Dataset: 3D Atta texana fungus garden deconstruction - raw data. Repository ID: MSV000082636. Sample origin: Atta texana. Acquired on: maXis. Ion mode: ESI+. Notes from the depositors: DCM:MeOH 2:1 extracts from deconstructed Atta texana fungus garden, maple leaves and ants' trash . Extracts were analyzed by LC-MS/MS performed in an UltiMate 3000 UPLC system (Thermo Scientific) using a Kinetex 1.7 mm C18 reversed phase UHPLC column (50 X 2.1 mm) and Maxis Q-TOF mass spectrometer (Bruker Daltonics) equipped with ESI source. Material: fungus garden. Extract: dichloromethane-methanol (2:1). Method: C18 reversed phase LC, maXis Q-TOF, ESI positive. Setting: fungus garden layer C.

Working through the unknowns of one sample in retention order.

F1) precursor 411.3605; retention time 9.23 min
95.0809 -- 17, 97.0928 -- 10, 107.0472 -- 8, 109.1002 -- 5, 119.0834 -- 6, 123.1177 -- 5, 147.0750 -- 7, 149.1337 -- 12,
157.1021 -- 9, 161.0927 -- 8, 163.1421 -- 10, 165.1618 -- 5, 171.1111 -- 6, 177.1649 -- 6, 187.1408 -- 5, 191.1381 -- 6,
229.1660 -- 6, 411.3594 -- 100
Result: Ion formula probably C29H47O+. A better scan would help confirm this.

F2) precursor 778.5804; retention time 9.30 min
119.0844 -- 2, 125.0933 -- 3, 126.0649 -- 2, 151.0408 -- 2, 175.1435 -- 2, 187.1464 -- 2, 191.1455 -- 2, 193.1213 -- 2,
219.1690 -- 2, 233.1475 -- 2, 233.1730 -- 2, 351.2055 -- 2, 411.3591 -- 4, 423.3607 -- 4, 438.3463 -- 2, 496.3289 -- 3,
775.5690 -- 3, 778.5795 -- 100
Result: Ion formula probably C43H81NNaO9+. A better scan would help confirm this. (p = 0.72)

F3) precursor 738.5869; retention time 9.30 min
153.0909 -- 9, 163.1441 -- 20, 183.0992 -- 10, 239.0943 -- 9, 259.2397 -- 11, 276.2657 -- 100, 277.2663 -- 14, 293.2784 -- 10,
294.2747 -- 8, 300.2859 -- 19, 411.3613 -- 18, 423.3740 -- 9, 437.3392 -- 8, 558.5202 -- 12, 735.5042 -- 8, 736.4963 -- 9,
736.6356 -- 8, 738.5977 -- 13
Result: Ion formula C43H80NO8+; adduct and structure open. Some main peaks are unassigned, so the spectrum may be mixed.

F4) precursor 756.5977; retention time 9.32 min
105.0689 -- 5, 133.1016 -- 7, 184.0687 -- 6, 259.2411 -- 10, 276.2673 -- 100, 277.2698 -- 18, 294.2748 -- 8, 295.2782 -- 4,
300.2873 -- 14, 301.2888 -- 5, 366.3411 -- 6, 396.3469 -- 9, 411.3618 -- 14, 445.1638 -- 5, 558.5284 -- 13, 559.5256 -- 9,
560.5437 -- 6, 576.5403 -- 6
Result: C43H82NO9+; most likely C43H81NO9 as [M+H]+. No structure assigned. A better scan would help confirm this. (p = 0.73)

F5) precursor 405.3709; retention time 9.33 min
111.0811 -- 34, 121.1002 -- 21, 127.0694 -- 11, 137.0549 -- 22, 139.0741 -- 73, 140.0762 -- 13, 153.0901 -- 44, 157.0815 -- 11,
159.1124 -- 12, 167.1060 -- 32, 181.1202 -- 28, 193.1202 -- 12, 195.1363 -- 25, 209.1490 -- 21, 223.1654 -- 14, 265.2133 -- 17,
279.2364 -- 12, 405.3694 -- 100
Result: By mass alone: 111.0811 C7H11O+. No formula scored well. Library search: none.

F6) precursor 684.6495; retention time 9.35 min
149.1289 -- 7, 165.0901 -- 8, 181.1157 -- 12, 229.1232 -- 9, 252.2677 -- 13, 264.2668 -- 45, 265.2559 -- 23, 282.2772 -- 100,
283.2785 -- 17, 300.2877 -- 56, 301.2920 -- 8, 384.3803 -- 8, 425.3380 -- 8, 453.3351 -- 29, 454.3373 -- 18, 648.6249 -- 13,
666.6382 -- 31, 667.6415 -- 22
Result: Mass differences fit H2O to 666.6382. Ion formula C42H86NO5+; adduct and structure open. A better scan would help confirm this.

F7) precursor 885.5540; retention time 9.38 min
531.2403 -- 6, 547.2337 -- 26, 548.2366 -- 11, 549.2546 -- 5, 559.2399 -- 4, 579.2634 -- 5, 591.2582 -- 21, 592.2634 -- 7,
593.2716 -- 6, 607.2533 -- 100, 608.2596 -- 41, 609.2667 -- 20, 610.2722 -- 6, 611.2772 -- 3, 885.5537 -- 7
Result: C55H73N4O6+; most likely C55H72N4O6 as [M+H]+. No structure assigned. Class: Tetrapyrroles and derivatives. (p = 0.85).
Possible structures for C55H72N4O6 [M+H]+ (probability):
- 0.30 C=CC1=C(C)C2=NC1=CC1=NC(=C(CC)C1=CO)C=c1[nH]c3c(c1C)C(=O)C(C(=O)OC)C=3C1=NC(=C2)C(C)C1CCC(=O)OCC=C(C)CCCC(C)CCCC(C)CCCC(C)C
- 0.07 C=CC1=C(C)C2=NC1=CC1=NC(=CC3=NC4=C(C5=NC(=C2)C(C)C5CCC(=O)OCC=C(C)CCCC(C)CCCC(C)CCCC(C)C)C(O)(C(=O)OC)C(=O)C4=C3C)C(CC)=C1C
- 0.04 C=CC1=C2C=C3N=C(C=c4[nH]c5c(c4C)C(=O)C(C(=O)OC)C=5C4=NC(=CC(=N2)C1=CO)C(C)C4CCC(=O)OCC=C(C)CCCC(C)CCCC(C)CCCC(C)C)C(CC)=C3C
- 0.59 something else

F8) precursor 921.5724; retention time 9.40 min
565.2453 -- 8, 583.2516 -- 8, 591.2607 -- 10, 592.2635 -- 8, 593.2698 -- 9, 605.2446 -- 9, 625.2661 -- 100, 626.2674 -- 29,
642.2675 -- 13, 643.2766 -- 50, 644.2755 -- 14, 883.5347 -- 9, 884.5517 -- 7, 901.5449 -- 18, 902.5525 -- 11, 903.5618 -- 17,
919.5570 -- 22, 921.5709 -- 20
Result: Mass differences fit H2O to 903.5618. Ion formula probably C55H77N4O8+. This ion alone may not settle the call. (p = 0.51)

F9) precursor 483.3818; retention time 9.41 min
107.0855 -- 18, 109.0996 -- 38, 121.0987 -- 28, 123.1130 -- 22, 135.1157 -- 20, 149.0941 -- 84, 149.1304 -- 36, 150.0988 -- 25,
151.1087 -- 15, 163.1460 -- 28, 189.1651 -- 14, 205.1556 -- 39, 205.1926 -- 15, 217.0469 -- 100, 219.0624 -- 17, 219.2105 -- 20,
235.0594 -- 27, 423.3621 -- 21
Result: Mass differences fit C2H4O2 to 423.3621. Ion formula probably C32H51O3+. A better scan would help confirm this. Some main peaks are unassigned, so the spectrum may be mixed.

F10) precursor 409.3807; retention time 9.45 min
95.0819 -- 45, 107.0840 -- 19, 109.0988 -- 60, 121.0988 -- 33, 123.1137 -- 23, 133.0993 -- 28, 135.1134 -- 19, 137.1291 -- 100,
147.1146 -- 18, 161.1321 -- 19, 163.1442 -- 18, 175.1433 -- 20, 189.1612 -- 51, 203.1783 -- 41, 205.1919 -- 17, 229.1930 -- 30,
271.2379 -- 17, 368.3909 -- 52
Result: Ion formula probably C30H49+. A better scan would help confirm this. Some main peaks are unassigned, so the spectrum may be mixed.

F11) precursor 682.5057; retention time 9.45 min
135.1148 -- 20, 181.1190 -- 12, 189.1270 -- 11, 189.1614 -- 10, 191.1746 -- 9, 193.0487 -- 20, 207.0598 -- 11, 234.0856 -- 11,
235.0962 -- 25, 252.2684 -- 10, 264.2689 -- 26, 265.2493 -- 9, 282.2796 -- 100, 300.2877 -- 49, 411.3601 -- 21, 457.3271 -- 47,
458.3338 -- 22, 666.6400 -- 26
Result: Ion formula probably C42H68NO6+. A better scan would help confirm this.

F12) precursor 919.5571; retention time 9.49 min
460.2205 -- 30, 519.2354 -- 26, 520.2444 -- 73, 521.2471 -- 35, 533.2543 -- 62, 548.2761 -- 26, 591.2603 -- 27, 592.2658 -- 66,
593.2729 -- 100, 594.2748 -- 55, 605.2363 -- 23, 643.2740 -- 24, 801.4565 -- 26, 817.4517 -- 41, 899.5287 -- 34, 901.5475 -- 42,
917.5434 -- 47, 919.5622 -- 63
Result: Mass differences fit H2O to 901.5475. C55H75N4O8+; most likely C55H74N4O8 as [M+H]+. No structure assigned. A better scan would help confirm this. (p = 0.72)

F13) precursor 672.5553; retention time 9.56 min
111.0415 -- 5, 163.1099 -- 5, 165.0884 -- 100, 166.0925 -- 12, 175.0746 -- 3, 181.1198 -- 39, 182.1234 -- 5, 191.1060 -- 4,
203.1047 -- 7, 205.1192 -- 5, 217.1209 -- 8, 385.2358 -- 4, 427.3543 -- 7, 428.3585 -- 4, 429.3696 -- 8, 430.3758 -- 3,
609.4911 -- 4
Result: Ion formula probably C42H74NO5+. A better scan would help confirm this. Some main peaks are unassigned, so the spectrum may be mixed.

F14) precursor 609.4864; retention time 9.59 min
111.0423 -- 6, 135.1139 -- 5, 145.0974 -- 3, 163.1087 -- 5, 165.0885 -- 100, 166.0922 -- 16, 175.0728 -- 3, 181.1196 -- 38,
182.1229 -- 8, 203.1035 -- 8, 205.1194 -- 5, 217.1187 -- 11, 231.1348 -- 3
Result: Ion formula probably C40H65O4+. A better scan would help confirm this. Some main peaks are unassigned, so the spectrum may be mixed.

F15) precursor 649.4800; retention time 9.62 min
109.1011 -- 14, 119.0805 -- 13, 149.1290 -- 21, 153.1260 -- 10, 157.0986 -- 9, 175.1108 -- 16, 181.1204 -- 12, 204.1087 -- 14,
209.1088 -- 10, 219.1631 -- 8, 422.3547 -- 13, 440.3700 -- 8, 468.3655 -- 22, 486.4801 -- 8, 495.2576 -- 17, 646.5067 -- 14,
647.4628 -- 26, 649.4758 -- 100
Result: By mass alone: 109.1011 C8H13+. No formula scored well. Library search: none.

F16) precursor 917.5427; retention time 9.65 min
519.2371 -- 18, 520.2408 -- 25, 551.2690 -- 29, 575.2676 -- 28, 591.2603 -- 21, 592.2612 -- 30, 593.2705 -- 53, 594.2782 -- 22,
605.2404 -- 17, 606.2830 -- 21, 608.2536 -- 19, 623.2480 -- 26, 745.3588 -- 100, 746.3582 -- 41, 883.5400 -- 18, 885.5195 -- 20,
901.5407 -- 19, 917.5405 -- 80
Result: Mass differences fit CH4O to 885.5195. No formula scored well. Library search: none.

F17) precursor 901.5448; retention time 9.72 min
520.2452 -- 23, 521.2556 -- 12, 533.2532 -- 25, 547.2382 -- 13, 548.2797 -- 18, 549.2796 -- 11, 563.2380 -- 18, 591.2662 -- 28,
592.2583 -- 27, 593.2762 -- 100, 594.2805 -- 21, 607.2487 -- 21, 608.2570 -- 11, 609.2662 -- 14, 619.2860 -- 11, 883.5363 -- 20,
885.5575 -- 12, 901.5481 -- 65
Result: Mass differences fit H2O to 883.5363. Assigned ions: 883.5363 C55H71N4O6+, 593.2762 C35H37N4O5+. Ion formula probably C55H73N4O7+. Class: Tetrapyrroles and derivatives. (p = 0.80)

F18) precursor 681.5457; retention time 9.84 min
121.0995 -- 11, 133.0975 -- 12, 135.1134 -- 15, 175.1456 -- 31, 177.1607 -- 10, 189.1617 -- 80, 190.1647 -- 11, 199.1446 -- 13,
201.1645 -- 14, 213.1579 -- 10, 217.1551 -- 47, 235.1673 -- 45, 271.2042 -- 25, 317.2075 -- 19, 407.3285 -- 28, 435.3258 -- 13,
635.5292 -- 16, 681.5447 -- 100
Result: Ion formula C44H73O5+; adduct and structure open. A better scan would help confirm this. Some main peaks are unassigned, so the spectrum may be mixed.

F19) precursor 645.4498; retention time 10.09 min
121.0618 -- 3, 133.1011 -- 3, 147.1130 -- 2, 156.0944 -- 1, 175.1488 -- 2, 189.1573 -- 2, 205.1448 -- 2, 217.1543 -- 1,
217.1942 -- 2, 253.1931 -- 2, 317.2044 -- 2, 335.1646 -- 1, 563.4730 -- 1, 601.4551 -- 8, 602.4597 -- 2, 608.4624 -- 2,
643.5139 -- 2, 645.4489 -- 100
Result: Ion formula probably C40H62NaO5+. This ion alone may not settle the call.

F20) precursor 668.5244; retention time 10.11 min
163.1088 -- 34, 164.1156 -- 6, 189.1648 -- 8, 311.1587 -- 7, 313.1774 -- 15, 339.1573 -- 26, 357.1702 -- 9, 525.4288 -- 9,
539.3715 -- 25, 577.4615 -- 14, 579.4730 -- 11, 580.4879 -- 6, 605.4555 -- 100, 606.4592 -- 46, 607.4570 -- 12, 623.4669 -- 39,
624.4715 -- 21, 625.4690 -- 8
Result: Mass differences fit C2H7N to 623.4669, C3H9NO2 to 577.4615. No formula scored well. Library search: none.

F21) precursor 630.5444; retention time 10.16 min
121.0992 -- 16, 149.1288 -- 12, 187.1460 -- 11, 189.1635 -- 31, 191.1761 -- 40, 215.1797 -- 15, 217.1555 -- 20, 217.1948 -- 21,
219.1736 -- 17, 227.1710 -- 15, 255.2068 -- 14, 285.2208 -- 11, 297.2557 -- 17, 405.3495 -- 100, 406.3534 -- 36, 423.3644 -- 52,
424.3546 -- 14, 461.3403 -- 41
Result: Ion formula probably C40H72NO4+. A better scan would help confirm this. Some main peaks are unassigned, so the spectrum may be mixed.

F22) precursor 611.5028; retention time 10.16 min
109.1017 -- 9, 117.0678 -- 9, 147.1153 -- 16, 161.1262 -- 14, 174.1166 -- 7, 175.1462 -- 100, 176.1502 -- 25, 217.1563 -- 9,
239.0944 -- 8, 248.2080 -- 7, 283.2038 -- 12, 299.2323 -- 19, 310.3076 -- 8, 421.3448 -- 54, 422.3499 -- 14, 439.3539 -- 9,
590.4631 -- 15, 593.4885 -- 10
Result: Peaks explained: 421.3448 C30H45O+, 109.1017 C8H13+. Ion formula probably C40H67O4+. Some main peaks are unassigned, so the spectrum may be mixed.

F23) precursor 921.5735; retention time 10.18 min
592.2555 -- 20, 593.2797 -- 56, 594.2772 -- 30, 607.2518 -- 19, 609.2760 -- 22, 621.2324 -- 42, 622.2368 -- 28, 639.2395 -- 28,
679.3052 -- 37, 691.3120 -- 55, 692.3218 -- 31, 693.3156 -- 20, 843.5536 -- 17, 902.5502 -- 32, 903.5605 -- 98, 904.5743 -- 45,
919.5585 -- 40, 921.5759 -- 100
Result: Mass differences fit H2O to 903.5605. Fragments: 903.5605 C55H75N4O7+, 693.3156 C41H45N2O8+, 692.3218 C42H46NO8+, 607.2518 C35H35N4O6+. Ion formula probably C55H77N4O8+. (p = 0.57)

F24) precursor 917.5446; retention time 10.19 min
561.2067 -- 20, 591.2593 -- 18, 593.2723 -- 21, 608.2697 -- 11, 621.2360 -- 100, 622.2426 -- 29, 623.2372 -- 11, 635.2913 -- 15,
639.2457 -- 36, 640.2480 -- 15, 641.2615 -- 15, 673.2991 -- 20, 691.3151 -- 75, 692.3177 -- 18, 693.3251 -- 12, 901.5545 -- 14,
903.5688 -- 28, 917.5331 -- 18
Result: C55H73N4O8+; most likely C55H72N4O8 as [M+H]+. No structure assigned. A better scan would help confirm this. (p = 0.72)

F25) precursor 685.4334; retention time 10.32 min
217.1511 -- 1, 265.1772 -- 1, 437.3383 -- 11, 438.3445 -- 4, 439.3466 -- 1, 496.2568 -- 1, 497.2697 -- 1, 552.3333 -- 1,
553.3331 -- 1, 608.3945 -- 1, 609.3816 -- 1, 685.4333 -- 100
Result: Ion formula probably C42H63NaO4P+. This ion alone may not settle the call.
